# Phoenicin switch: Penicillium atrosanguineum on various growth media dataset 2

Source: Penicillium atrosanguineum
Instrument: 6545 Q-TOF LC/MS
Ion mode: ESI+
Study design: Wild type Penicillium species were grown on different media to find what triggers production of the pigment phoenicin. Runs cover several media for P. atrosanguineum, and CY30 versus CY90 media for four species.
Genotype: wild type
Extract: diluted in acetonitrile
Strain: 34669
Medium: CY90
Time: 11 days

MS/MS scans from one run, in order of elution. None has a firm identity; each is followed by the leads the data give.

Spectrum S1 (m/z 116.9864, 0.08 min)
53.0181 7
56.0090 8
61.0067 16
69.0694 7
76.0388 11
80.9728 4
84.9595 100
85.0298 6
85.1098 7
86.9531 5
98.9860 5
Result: Likely inorganic or metal-containing ion.

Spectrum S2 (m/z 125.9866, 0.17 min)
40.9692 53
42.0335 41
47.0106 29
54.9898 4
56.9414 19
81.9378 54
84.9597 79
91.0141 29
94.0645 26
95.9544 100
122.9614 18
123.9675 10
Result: Likely inorganic or metal-containing ion. This scan alone may not settle the call.

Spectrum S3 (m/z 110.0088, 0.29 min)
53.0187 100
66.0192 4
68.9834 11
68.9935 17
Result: Likely inorganic or metal-containing ion. This scan alone may not settle the call.

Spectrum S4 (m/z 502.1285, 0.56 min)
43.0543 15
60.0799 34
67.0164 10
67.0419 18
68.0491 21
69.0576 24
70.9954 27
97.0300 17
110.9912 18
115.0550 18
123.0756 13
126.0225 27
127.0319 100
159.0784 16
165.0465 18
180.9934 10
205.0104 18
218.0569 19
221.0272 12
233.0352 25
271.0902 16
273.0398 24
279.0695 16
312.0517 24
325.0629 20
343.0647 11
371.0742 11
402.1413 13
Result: Fragments with one fitting formula: 97.0300 C5H5O2+, 60.0799 C3H10N+, 43.0543 C3H7+. Formula: undetermined. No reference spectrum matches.

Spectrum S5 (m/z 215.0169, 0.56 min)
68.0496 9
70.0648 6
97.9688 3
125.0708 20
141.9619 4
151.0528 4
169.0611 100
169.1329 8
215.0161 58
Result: Tentative composition C6H8NaO7+. This scan alone may not settle the call. Some main peaks are unassigned, so the spectrum may be mixed.

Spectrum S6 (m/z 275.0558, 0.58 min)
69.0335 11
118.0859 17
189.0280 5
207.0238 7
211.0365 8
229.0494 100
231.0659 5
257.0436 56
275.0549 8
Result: Tentative composition C14H11O6+.
Peaks: 69.0335 = C4H5O+ | 211.0365 = C13H7O3+ (loss of CH2O2 + H2O) | 229.0494 = C13H9O4+ (loss of CH2O2) | 231.0659 = C13H11O4+ (loss of CO2) | 257.0436 = C14H9O5+ (loss of H2O) | 275.0549 = precursor

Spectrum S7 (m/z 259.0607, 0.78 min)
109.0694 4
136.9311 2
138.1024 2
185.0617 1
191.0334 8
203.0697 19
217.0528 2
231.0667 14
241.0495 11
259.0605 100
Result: Likely formula C14H10O5 ([M+H]+, ion C14H11O5+).
Chance of each structure for C14H10O5 [M+H]+: 46% Cc1c2cc(O)c(=O)cc-2oc2cc(O)c(O)cc12 | 6% 3,7-dihydroxy-9-methyl-1H-xanthene-2,6-dione, Cc1c2cc(O)c(=O)cc-2oc2c1CC(=O)C(O)=C2 | 5% 6,7-dihydroxy-3-(5-methylfuran-2-yl)chromen-2-one, Cc1ccc(-c2cc3cc(O)c(O)cc3oc2=O)o1 | 43% something else
Peaks: 191.0334 = C10H7O4+ (loss of C4H4O) | 203.0697 = C12H11O3+ (loss of C2O2) | 231.0667 = C13H11O4+ (loss of CO) | 241.0495 = C14H9O4+ (loss of H2O) | 259.0605 = precursor

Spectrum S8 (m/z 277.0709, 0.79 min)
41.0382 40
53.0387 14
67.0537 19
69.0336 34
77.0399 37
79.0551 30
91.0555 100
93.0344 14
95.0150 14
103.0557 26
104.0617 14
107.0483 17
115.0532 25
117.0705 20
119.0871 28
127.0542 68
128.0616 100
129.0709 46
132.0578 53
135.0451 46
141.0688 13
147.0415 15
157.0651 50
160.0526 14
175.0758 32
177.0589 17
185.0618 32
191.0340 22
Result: Likely formula C14H12O6 ([M+H]+, ion C14H13O6+).
Peaks: 41.0382 = C3H5+ | 53.0387 = C4H5+ | 67.0537 = C5H7+ | 69.0336 = C4H5O+ | 77.0399 = C6H5+ | 79.0551 = C6H7+ | 91.0555 = C7H7+ | 93.0344 = C6H5O+ | 103.0557 = C8H7+ | 107.0483 = C7H7O+ | 115.0532 = C9H7+ | 117.0705 = C9H9+ | 127.0542 = C10H7+ | 129.0709 = C10H9+ | 135.0451 = C8H7O2+ | 141.0688 = C11H9+ | 157.0651 = C11H9O+ | 175.0758 = C11H11O2+ | 191.0340 = C10H7O4+ (loss of C4H6O2)

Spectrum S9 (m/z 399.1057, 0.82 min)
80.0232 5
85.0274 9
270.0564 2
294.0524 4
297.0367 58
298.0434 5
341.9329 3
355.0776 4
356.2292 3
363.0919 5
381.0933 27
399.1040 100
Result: Tentative composition C19H20NaO8+.
Peaks: 381.0933 = C19H18NaO7+ (loss of H2O) | 399.1040 = precursor

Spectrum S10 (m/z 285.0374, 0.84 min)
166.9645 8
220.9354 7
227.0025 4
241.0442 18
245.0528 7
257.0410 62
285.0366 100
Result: Likely formula C13H10O6 ([M+Na]+, ion C13H10NaO6+). This ion alone may not settle the call.
Peaks: 241.0442 = C12H10NaO4+ (loss of CO2) | 257.0410 = C12H10NaO5+ (loss of CO) | 285.0366 = precursor

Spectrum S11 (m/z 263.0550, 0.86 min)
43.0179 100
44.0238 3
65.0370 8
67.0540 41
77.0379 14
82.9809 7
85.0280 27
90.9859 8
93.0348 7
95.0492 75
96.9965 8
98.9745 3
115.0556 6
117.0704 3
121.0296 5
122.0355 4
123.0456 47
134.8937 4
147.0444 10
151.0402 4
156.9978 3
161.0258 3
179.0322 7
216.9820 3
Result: Tentative composition C13H11O6+.
Chance of each structure for C13H10O6 [M+H]+: 30% CC1=CC(=O)C(=Cc2c(O)cc(C)oc2=O)C(=O)O1 | 70% something else
Peaks: 43.0179 = C2H3O+ | 65.0370 = C5H5+ | 67.0540 = C5H7+ | 77.0379 = C6H5+ | 85.0280 = C4H5O2+ | 93.0348 = C6H5O+ | 95.0492 = C6H7O+ | 115.0556 = C9H7+ | 121.0296 = C7H5O2+ | 123.0456 = C7H7O2+ | 147.0444 = C9H7O2+ | 179.0322 = C9H7O4+ (loss of C4H4O2)

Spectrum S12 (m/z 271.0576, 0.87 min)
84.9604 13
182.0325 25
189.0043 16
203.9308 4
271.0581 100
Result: Tentative composition C13H12NaO5+. This ion alone may not settle the call.

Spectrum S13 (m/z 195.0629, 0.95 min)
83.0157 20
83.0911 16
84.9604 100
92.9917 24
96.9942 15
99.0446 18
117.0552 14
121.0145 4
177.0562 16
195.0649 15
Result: The ion is C8H12NaO4+. This ion alone may not settle the call. Some main peaks are unassigned, so the spectrum may be mixed.

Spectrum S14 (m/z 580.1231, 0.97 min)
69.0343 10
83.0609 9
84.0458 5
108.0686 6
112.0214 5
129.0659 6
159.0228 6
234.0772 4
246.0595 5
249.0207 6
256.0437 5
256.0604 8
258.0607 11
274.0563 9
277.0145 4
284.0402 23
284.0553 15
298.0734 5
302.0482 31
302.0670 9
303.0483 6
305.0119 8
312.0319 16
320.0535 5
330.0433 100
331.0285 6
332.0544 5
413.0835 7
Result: Tentative composition C24H26N3O12S+.
Peaks: 69.0343 = C4H5O+ | 83.0609 = C4H7N2+ | 84.0458 = C4H6NO+ | 112.0214 = C5H6NS+ | 129.0659 = C5H9N2O2+

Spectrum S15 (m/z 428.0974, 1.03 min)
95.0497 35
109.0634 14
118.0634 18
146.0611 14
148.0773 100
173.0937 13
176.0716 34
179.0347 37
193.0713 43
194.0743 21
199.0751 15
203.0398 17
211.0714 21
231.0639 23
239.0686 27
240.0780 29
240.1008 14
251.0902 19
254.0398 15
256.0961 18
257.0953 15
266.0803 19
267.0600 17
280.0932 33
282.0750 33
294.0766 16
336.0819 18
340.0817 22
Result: Tentative composition C21H18NO9+. This scan alone may not settle the call.
Peaks: 95.0497 = C6H7O+ | 109.0634 = C7H9O+ | 118.0634 = C8H8N+ | 146.0611 = C9H8NO+ | 173.0937 = C12H13O+ | 176.0716 = C10H10NO2+ | 179.0347 = C9H7O4+ | 199.0751 = C13H11O2+ | 231.0639 = C13H11O4+ | 239.0686 = C15H11O3+ | 240.1008 = C15H14NO2+ | 256.0961 = C15H14NO3+ | 257.0953 = C19H13O+ | 266.0803 = C16H12NO3+ | 282.0750 = C16H12NO4+ | 294.0766 = C17H12NO4+ | 340.0817 = C18H14NO6+ (loss of C3H4O3)

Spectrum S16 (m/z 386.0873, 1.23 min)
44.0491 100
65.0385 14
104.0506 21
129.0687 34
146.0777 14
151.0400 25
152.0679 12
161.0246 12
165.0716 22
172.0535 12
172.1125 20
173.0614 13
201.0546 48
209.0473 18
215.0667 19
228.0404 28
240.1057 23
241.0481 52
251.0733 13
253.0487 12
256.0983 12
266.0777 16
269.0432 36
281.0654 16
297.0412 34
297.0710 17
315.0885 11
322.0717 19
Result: Tentative composition C19H16NO8+. This scan alone may not settle the call.
Chance of each structure for C19H15NO8 [M+H]+: 23% O=C(O)CN(CC(=O)O)Cc1cc2c(c(O)c1O)C(=O)c1ccccc1C2=O | 77% something else
Peaks: 44.0491 = C2H6N+ | 65.0385 = C5H5+ | 104.0506 = C7H6N+ | 129.0687 = C10H9+ | 151.0400 = C8H7O3+ | 161.0246 = C9H5O3+ | 201.0546 = C12H9O3+ | 241.0481 = C14H9O4+ | 253.0487 = C15H9O4+ | 256.0983 = C15H14NO3+ | 269.0432 = C15H9O5+ | 281.0654 = C13H13O7+ | 315.0885 = C17H15O6+ (loss of C2HNO2) | 322.0717 = C18H12NO5+ (loss of CH2O2 + H2O)

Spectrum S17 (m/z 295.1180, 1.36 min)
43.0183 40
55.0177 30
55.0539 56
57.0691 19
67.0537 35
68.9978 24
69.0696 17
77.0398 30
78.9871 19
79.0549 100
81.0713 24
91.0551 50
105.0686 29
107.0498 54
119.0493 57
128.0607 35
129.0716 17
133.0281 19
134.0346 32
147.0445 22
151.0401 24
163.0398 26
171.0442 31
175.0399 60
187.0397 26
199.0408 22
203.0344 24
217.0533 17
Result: Tentative composition C15H19O6+.
Peaks: 43.0183 = C2H3O+ | 55.0177 = C3H3O+ | 55.0539 = C4H7+ | 57.0691 = C4H9+ | 67.0537 = C5H7+ | 68.9978 = C3HO2+ | 69.0696 = C5H9+ | 77.0398 = C6H5+ | 79.0549 = C6H7+ | 81.0713 = C6H9+ | 91.0551 = C7H7+ | 105.0686 = C8H9+ | 107.0498 = C7H7O+ | 119.0493 = C8H7O+ | 133.0281 = C8H5O2+ | 147.0445 = C9H7O2+ | 151.0401 = C8H7O3+ | 163.0398 = C9H7O3+ | 175.0399 = C10H7O3+ | 199.0408 = C12H7O3+ (loss of C3H12O3)

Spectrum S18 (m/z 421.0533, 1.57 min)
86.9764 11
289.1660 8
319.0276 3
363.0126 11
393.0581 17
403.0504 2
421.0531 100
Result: The ion is C20H14NaO9+. This ion alone may not settle the call.

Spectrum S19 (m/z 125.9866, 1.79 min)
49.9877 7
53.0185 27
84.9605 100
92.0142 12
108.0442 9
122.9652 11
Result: Likely inorganic or metal-containing ion. This scan alone may not settle the call.
